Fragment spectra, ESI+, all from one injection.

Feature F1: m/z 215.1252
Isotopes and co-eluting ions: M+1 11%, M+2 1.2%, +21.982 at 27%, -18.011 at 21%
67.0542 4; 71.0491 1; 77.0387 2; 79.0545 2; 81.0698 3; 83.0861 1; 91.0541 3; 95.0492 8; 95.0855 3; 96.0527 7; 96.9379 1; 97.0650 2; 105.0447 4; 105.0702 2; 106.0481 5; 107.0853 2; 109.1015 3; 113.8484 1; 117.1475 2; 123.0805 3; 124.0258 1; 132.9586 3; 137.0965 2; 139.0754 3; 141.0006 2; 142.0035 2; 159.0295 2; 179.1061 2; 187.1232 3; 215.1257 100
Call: Precursor loses H3PO4 to 117.1475. Small ions: 139.0754 C8H11O2+, 105.0447 C6H5N2+. Retention 4.7 min. CE 60.

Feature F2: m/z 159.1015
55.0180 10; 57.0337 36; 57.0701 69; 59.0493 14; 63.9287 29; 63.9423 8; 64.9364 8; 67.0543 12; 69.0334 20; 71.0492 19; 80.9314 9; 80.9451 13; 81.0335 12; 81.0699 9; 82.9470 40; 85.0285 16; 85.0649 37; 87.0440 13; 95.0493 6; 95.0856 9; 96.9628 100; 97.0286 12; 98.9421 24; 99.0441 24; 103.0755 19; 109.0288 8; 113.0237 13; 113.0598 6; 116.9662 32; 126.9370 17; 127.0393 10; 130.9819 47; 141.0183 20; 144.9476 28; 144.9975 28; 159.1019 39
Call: C8H15O3+; most likely C8H14O3 as [M+H]+. No structure assigned. Much of the strong signal is not assigned to this ion. The spectrum may be mixed. Retention 4.7 min. CE 60.

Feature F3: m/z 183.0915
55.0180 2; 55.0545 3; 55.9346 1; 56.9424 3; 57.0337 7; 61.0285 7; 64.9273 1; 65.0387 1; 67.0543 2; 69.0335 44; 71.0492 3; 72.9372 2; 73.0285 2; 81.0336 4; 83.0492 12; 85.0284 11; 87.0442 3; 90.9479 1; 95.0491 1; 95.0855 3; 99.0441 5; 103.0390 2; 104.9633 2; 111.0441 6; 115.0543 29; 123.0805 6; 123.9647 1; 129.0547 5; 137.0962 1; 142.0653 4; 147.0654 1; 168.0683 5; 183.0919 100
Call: Small ions: 142.0653 C10H8N+, 115.0543 C9H7+, 95.0855 C7H11+, 61.0285 C2H5O2+, 55.0545 C4H7+. The spectrum may be mixed. Retention 4.8 min. CE 60.

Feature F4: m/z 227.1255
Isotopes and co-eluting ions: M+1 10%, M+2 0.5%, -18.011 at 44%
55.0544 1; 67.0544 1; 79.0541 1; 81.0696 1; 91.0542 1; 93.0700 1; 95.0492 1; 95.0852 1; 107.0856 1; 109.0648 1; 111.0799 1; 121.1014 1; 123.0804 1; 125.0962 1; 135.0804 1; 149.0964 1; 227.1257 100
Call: C10H20NaO4+; most likely C10H20O4 as [M+Na]+. No structure assigned. Confidence 0.88. Retention 4.6 min. CE 60.
Annotated peaks: 227.1257: C10H20NaO4+ (precursor); 149.0964: C10H13O+ (loss of H7NaO3); 135.0804: C9H11O+ (loss of CH9NaO3); 125.0962: C8H13O+ (loss of C2H7NaO3); 123.0804: C8H11O+ (loss of C2H9NaO3); 121.1014: C9H13+ (loss of CH7NaO4); 111.0799: C7H11O+ (loss of C3H9NaO3); 109.0648: C7H9O+ (loss of C3H11NaO3); 107.0856: C8H11+ (loss of C2H9NaO4); 95.0852: C7H11+ (loss of C3H9NaO4); 95.0492: C6H7O+ (loss of C4H13NaO3); 93.0700: C7H9+ (loss of C3H11NaO4); 91.0542: C7H7+ (loss of C3H13NaO4); 81.0696: C6H9+ (loss of C4H11NaO4); 79.0541: C6H7+ (loss of C4H13NaO4); 67.0544: C5H7+ (loss of C5H13NaO4); 55.0544: C4H7+ (loss of C6H13NaO4)

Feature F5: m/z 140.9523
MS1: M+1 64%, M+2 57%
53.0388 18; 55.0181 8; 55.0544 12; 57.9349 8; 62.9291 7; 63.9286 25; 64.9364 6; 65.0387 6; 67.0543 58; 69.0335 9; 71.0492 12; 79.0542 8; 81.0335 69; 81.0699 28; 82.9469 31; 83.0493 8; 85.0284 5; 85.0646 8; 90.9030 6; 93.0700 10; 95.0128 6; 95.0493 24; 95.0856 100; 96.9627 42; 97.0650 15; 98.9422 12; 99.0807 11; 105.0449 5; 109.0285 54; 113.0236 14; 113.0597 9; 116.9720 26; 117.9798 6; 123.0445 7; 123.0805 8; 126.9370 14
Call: Precursor loses C2H2O to 98.9422, CO2 to 96.9627. Retention 4.7 min. CE 60.

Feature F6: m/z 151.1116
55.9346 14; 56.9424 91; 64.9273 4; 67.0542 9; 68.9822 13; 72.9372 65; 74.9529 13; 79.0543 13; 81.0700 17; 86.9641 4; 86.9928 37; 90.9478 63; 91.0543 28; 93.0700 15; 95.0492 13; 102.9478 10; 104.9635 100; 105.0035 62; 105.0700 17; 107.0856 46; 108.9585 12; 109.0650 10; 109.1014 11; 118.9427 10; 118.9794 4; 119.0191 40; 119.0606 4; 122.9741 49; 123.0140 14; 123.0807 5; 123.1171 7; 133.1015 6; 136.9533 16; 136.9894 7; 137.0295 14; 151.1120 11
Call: Composition C10H15O+; not identified further. Much of the strong signal is not assigned to this ion. The spectrum may be mixed. Retention 4.6 min. CE 60.

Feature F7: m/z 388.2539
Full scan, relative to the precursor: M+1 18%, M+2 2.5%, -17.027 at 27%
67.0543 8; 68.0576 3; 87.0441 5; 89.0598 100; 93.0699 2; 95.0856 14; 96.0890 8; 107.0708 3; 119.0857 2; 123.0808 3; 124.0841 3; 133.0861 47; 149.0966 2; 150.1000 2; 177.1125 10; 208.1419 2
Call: [M+NH4]+ of C16H34O9, probably Octaethylene glycol, OCCOCCOCCOCCOCCOCCOCCOCCO. Class: Organooxygen compounds. Confidence 0.88. Retention 4.7 min. CE 60.
Annotated peaks: 177.1125: C8H17O4+ (*CCOCCOCCOCCO); 133.0861: C6H13O3+ (*CCOCCOCCO); 95.0856: C7H11+; 89.0598: C4H9O2+ (*CCOCCO); 87.0441: C4H7O2+; 67.0543: C5H7+
Chance of each structure for C16H34O9 [M+NH4]+: Octaethylene glycol, OCCOCCOCCOCCOCCOCCOCCOCCO: 0.88; something else: 0.12

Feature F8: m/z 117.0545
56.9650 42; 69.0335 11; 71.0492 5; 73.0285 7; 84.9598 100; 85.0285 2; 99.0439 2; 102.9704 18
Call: Composition C5H9O3+; not identified further. This scan alone may not settle the call. Much of the strong signal is not assigned to this ion. The spectrum may be mixed. Retention 4.8 min. CE 60.

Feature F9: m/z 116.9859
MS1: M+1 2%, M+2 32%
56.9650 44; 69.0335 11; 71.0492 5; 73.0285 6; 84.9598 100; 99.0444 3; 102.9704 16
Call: Likely inorganic or metal-containing ion. Confidence 0.80. Retention 4.6 min. CE 60.

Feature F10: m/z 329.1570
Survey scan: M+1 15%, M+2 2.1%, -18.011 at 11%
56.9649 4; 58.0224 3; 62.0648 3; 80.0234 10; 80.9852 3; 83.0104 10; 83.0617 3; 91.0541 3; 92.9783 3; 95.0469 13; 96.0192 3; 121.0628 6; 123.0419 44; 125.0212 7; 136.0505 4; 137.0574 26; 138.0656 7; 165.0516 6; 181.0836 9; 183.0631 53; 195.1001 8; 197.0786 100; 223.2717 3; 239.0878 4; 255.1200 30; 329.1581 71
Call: C14H26NaO7+; most likely C14H26O7 as [M+Na]+. No structure assigned. Confidence 0.80. Retention 4.7 min. CE 60.
Annotated peaks: 329.1581: C14H26NaO7+ (precursor); 255.1200: C11H20NaO5+ (loss of C3H6O2); 197.0786: C8H14NaO4+ (loss of C6H12O3); 195.1001: C9H16NaO3+ (loss of C5H10O4); 183.0631: C7H12NaO4+ (loss of C7H14O3); 181.0836: C8H14NaO3+ (loss of C6H12O4); 165.0516: C7H10NaO3+ (loss of C7H16O4); 137.0574: C6H10NaO2+ (loss of C8H16O5); 125.0212: C4H6NaO3+; 123.0419: C5H8NaO2+; 121.0628: C6H10NaO+; 95.0469: C4H8NaO+; 83.0104: C2H4NaO2+

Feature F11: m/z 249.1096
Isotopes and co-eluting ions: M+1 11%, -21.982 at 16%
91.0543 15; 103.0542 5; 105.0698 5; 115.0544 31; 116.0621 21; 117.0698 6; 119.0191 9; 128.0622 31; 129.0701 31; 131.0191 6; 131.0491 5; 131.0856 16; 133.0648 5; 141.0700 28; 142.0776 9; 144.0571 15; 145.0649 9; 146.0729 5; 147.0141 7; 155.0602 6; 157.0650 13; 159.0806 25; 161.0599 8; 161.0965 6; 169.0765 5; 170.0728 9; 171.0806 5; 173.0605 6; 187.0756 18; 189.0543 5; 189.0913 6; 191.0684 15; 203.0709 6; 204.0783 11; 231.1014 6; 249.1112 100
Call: C12H18NaO4+; most likely C12H18O4 as [M+Na]+. No structure assigned. This scan alone may not settle the call. Confidence 0.82. Retention 4.7 min. CE 60.
Annotated peaks: 249.1112: C12H18NaO4+ (precursor); 191.0684: C9H12NaO3+ (loss of C3H6O); 189.0913: C12H13O2+ (loss of H5NaO2); 171.0806: C12H11O+ (loss of H7NaO3); 161.0965: C11H13O+ (loss of CH5NaO3); 161.0599: C10H9O2+ (loss of C2H9NaO2); 159.0806: C11H11O+ (loss of CH7NaO3); 157.0650: C11H9O+ (loss of CH9NaO3); 146.0729: C10H10O+•; 145.0649: C10H9O+ (loss of C2H9NaO3); 144.0571: C10H8O+•; 142.0776: C11H10+•; 141.0700: C11H9+ (loss of CH9NaO4); 133.0648: C9H9O+ (loss of C3H9NaO3); 131.0856: C10H11+ (loss of C2H7NaO4); 131.0491: C9H7O+ (loss of C3H11NaO3); 129.0701: C10H9+ (loss of C2H9NaO4); 128.0622: C10H8+•; 117.0698: C9H9+ (loss of C3H9NaO4); 116.0621: C9H8+•; 115.0544: C9H7+ (loss of C3H11NaO4); 105.0698: C8H9+ (loss of C4H9NaO4); 103.0542: C8H7+ (loss of C4H11NaO4); 91.0543: C7H7+ (loss of C5H11NaO4)
Chance of each structure for C12H18O4 [M+Na]+: CC(=O)CC1CCC2OC3COCC2(C3)O1: 0.12; CC1(C)OC2CC3CC(=O)OC3CC2(C)O1: 0.06; CC1(C)OC2C(O1)C1(C)CC(=O)CC2(C)O1: 0.04; CC1(C)OC2C=CC3OC(C)(C)OC3C2O1: 0.03; something else: 0.75

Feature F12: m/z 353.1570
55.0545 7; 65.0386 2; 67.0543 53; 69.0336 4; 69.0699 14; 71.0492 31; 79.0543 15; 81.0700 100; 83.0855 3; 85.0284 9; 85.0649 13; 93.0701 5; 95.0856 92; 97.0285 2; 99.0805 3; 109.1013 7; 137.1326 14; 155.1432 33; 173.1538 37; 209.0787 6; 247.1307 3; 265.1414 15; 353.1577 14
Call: Best ion formula, uncertain: C16H26NaO7+. The call may need more than this one scan. Confidence 0.80. The spectrum may be mixed. Retention 4.8 min. CE 60.
Annotated peaks: 353.1577: C16H26NaO7+ (precursor); 265.1414: C13H22NaO4+ (loss of C3H4O3); 209.0787: C9H14NaO4+ (loss of C7H12O3); 173.1538: C10H21O2+ (loss of C6H5NaO5); 155.1432: C10H19O+ (loss of C6H7NaO6); 137.1326: C10H17+; 109.1013: C8H13+; 95.0856: C7H11+; 93.0701: C7H9+; 85.0649: C5H9O+; 85.0284: C4H5O2+; 81.0700: C6H9+; 79.0543: C6H7+; 71.0492: C4H7O+; 69.0699: C5H9+; 69.0336: C4H5O+; 67.0543: C5H7+; 55.0545: C4H7+

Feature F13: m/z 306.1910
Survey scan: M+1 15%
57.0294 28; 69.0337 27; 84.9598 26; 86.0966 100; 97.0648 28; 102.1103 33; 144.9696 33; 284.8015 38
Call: [M+H]+ of C14H27NO6; a weak lead is amiprilose, CN(C)CCCOC1C(C(O)CO)OC2OC(C)(C)OC21 or something close to it. Much of the strong signal is not assigned to this ion. Retention 4.6 min. CE 60.

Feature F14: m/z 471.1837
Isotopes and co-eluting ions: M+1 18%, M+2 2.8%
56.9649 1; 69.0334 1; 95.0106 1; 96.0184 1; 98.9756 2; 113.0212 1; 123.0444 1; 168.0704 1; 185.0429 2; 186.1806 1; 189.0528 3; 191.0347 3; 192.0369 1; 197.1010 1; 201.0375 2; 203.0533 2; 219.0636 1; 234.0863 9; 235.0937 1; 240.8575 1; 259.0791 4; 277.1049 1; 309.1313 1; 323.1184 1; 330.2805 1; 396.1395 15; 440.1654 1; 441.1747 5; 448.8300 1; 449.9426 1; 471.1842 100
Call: C20H32NaO11+; most likely C20H32O11 as [M+Na]+. No structure assigned. This scan alone may not settle the call. Confidence 0.93. Retention 4.7 min. CE 60.
Annotated peaks: 471.1842: C20H32NaO11+ (precursor); 441.1747: C19H30NaO10+ (loss of CH2O); 396.1395: C17H25NaO9+•; 309.1313: C14H22NaO6+ (loss of C6H10O5); 277.1049: C13H18NaO5+ (loss of C7H14O6); 259.0791: C9H16NaO7+; 235.0937: C11H16NaO4+; 234.0863: C11H15NaO4+•; 219.0636: C10H12NaO4+; 203.0533: C6H12NaO6+; 201.0375: C6H10NaO6+; 191.0347: C10H7O4+; 189.0528: C9H10NaO3+; 185.0429: C6H10NaO5+; 123.0444: C7H7O2+; 113.0212: C3H6NaO3+; 95.0106: C3H4NaO2+; 69.0334: C4H5O+
Chance of each structure for C20H32O11 [M+Na]+: COc1cc(CCCO)cc(OC)c1OC(CO)COC1OC(CO)C(O)C(O)C1O (in silico): 0.17; COc1cc(OC(CO)COC2OC(CO)C(O)C(O)C2O)c(OC)cc1CCCO: 0.11; something else: 0.72

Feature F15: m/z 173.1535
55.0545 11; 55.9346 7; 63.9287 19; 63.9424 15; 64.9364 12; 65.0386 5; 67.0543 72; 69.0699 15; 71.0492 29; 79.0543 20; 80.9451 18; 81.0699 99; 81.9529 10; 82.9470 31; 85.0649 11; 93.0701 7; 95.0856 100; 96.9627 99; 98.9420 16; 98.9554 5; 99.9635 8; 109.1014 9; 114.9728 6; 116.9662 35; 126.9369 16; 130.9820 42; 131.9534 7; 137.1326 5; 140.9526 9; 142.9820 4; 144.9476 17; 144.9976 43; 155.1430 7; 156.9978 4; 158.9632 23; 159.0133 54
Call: C10H21O2+; most likely C10H20O2 as [M+H]+. No structure assigned. Much of the strong signal is not assigned to this ion. The spectrum may be mixed. Retention 4.8 min. CE 60.

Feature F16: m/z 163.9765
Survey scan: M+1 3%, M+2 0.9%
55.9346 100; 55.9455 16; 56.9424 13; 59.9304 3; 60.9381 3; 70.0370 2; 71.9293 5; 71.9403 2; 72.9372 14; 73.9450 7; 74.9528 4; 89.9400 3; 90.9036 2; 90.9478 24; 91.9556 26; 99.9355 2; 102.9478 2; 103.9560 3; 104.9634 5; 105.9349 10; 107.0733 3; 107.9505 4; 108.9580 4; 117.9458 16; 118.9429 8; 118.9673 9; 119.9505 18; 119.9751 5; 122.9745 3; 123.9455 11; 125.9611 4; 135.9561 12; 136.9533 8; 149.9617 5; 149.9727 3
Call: Likely inorganic or metal-containing ion. Confidence 0.80. Retention 4.7 min. CE 60.

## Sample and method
Organism: Cormus domestica
MS platform: Thermo Q Exactive Orbitrap
Study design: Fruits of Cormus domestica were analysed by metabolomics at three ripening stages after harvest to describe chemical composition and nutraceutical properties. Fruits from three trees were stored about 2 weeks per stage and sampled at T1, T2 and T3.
Sample metadata: method: positive mode, data-dependent top5 MS2; time: T2 (ripening stage 2); material: fruit; extract: ethanol:water 4:1; chromatography: Reversed phase; ACQUITY UPLC BEH C18 (100 x 2.1mm,1.7um)
Project: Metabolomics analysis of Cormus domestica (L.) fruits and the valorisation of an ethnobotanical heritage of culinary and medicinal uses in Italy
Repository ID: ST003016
